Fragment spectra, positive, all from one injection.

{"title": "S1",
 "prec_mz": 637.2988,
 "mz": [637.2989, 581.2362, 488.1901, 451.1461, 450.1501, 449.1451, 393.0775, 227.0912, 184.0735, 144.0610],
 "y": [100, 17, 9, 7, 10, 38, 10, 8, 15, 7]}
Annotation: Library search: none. Formula: undetermined. Neutral losses: C4H8 to 581.2362. RT = 10.6 min

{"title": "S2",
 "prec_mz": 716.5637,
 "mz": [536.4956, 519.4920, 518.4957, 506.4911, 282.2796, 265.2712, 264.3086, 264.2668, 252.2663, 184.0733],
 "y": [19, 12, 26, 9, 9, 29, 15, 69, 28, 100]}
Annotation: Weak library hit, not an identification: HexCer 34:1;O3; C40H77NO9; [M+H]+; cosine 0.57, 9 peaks. Formula: undetermined. RT = 11.6 min

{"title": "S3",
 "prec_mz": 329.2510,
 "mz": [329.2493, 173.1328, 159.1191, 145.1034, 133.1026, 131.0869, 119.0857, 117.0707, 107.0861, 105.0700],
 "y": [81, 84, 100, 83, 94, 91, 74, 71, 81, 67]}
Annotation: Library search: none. Formula: undetermined. By mass alone: 119.0857 C9H11+, 107.0861 C8H11+, 105.0700 C8H9+. RT = 8.5 min

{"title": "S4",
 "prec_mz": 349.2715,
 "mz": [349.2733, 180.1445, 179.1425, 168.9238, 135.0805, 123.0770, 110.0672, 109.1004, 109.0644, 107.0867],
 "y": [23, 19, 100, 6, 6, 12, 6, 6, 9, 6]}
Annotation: Ion formula probably C22H37O3+. RT = 8.8 min.
Annotated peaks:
  m/z 349.2733 C22H37O3+ (precursor)
  m/z 179.1425 C12H19O+
  m/z 135.0805 C9H11O+
  m/z 109.1004 C8H13+
  m/z 109.0644 C7H9O+
Possible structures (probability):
  12,15-Epoxy-13,14-dimethyleicosa-10,12,14-trienoic acid, CCCCCc1oc(C=CCCCCCCCCC(=O)O)c(C)c1C as [M+H]+, p=14%
  CCCC=Cc1oc(CCCCCCCCCCC(=O)O)c(C)c1C as [M+H]+, p=10%
  C=C(C)CC=CC1OC(C)(CC(=C)C(C)CC=CC(O)CO)CC1C as [M+H]+ (in silico), p=5%
  Amphidinin A, C=C(C)CC=CC1OC(C)(CC(=C)C(C)CC(O)CC(O)CO)CC1C as [M+H-H2O]+, p=4%
  none of these, p=67%

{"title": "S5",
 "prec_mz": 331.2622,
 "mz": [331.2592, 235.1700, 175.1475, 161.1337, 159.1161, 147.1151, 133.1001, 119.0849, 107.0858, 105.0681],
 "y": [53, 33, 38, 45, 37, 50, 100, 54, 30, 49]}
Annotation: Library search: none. Formula: undetermined. By mass alone: 159.1161 C12H15+, 133.1001 C10H13+, 119.0849 C9H11+, 107.0858 C8H11+. RT = 8.8 min

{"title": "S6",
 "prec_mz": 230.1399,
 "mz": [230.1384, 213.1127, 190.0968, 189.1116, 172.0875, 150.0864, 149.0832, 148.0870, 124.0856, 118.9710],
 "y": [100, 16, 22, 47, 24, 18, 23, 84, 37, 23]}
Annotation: Composition C12H16N5+; not identified further. A better scan would help confirm this. RT = 16.3 min

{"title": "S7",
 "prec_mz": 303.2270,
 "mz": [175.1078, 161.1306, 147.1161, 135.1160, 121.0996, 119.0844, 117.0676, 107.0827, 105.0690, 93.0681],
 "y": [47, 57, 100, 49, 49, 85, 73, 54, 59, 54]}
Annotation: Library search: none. Formula: undetermined. By mass alone: 135.1160 C10H15+. RT = 8.6 min

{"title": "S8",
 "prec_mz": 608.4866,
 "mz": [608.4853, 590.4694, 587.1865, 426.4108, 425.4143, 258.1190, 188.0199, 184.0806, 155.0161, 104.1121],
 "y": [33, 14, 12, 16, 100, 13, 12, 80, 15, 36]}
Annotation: Ion formula probably C36H66NO6+. RT = 9.7 min.
Annotated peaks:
  m/z 608.4853 C36H66NO6+ (precursor)
  m/z 425.4143 C31H53+
  m/z 184.0806 C5H14NO6+

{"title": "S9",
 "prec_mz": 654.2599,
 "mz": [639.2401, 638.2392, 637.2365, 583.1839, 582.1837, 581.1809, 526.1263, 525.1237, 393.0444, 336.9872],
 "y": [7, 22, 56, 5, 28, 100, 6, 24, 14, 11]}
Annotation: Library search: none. Formula candidates: C31H39F3N3O9+, score 0.15. RT = 9.6 min

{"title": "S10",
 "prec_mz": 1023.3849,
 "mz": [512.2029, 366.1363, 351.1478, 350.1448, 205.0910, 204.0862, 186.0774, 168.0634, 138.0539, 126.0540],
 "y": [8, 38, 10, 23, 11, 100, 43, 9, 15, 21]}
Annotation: Ion formula probably C40H67N2O28+. Class: Organooxygen compounds. RT = 11.0 min.
Annotated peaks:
  m/z 512.2029 C31H30NO6+
  m/z 366.1363 C14H24NO10+
  m/z 350.1448 C14H24NO9+
  m/z 204.0862 C8H14NO5+
  m/z 186.0774 C11H10N2O+•
  m/z 138.0539 C7H8NO2+
  m/z 126.0540 C6H8NO2+

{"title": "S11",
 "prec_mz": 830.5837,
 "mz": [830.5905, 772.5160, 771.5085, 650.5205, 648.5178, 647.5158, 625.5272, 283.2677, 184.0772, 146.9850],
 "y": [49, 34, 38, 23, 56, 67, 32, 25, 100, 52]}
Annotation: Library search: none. Formula: undetermined. Neutral losses: C3H9N to 771.5085, C6H12O6 to 650.5205. RT = 12.3 min

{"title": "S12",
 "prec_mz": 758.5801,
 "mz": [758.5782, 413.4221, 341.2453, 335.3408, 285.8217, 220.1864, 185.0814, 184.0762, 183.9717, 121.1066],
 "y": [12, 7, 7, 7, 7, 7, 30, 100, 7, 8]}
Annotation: Tentatively the lipid SM 36:4;O3 (C41H77N2O7P, [M+NH4]+). RT = 12.7 min.
Annotated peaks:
  m/z 758.5782 C41H81N3O7P+ (precursor)
  m/z 335.3408 C22H43N2+

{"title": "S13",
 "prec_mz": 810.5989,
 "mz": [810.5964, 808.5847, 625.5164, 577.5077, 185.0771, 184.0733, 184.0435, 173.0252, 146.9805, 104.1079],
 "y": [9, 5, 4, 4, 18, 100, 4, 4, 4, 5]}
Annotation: Probably PC 38:4, C46H84NO8P, as [M+H]+. RT = 8.8 min.
Annotated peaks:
  m/z 810.5964 C46H85NO8P+ (precursor)
  m/z 184.0733 C5H15NO4P+

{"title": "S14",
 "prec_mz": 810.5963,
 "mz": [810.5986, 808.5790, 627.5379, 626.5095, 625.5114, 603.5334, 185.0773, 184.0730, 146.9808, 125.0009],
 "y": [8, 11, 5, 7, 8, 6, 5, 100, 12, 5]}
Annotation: Ion formula probably C46H85NO8P+. The call may need more than this one scan. RT = 9.5 min.
Annotated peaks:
  m/z 810.5986 C46H85NO8P+ (precursor)
  m/z 625.5114 C34H74O7P+
  m/z 603.5334 C39H71O4+
  m/z 184.0730 C5H15NO4P+

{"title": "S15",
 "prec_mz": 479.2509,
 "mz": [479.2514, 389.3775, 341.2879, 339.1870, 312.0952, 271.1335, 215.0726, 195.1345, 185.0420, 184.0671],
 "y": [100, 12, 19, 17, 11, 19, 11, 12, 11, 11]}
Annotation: Ion formula probably C26H36N2NaO5+. This ion alone may not settle the call. RT = 10.3 min

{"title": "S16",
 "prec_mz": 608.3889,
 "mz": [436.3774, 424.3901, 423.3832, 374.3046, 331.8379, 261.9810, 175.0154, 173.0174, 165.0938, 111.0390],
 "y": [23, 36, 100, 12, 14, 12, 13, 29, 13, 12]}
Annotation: Tentatively the lipid LPS 24:1 (C30H58NO9P, [M+H]+). RT = 8.7 min.
Annotated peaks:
  m/z 436.3774 C27H50NO3+
  m/z 423.3832 C27H51O3+
  m/z 175.0154 C6H8O4P+

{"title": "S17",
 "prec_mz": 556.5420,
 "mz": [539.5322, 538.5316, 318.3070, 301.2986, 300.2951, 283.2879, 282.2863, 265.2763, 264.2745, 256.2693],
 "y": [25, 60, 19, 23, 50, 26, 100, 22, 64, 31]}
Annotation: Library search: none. Formula: undetermined. Neutral losses: H2O to 538.5316. RT = 12.3 min

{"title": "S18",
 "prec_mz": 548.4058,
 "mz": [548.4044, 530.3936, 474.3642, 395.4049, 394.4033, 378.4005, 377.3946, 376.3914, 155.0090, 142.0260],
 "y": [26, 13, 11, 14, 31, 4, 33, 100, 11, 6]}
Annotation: Probably LPE O-24:2, C29H58NO6P, as [M+H]+. RT = 9.0 min.
Annotated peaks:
  m/z 548.4044 C29H59NO6P+ (precursor)
  m/z 530.3936 C29H57NO5P+ loss of H2O
  m/z 394.4033 C26H52NO+
  m/z 376.3914 C26H50N+
  m/z 155.0090 C3H8O5P+
  m/z 142.0260 C2H9NO4P+

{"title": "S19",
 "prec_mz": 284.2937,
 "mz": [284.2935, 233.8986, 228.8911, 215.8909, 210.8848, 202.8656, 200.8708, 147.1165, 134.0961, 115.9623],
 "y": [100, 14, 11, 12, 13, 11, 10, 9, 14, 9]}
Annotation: Ion formula probably C18H38NO+. RT = 9.1 min

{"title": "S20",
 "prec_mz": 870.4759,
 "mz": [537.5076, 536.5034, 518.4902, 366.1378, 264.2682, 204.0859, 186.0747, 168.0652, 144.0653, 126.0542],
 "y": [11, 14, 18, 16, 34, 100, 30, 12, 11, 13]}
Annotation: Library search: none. Formula: undetermined. By mass alone: 168.0652 C8H10NO3+, 144.0653 C6H10NO3+. RT = 8.9 min

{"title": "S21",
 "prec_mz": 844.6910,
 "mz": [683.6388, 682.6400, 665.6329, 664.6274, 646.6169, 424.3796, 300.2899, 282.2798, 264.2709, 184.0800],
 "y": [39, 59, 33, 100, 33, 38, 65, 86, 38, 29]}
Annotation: Composition C48H94NO10+; not identified further. RT = 11.0 min

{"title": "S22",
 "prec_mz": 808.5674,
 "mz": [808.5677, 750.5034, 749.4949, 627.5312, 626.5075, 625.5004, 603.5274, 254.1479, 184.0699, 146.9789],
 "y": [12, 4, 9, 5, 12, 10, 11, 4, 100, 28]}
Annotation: Ion C42H83NO11P+, likely [M+H]+ of C42H82NO11P; structure open. RT = 9.6 min

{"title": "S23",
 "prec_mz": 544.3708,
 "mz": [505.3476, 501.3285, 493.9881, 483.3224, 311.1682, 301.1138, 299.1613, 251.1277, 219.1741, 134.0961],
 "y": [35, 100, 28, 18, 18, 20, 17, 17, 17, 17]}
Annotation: Composition C27H56NNaO6P+; not identified further. This ion alone may not settle the call. RT = 8.9 min

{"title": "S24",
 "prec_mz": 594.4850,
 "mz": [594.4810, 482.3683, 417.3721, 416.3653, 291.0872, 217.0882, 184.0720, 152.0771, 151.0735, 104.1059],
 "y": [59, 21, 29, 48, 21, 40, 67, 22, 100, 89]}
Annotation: Ion formula probably C32H69NO6P+. RT = 10.1 min

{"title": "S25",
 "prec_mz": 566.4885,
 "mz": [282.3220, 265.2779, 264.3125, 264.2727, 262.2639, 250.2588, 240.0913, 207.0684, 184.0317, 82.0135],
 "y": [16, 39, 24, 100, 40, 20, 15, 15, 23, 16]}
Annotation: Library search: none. Formula: undetermined. RT = 12.8 min

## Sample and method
Species: Homo sapiens
Instrument: maXis
Material: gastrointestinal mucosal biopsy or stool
Method: organic extract, maXis
Dataset: Human dataset
Repository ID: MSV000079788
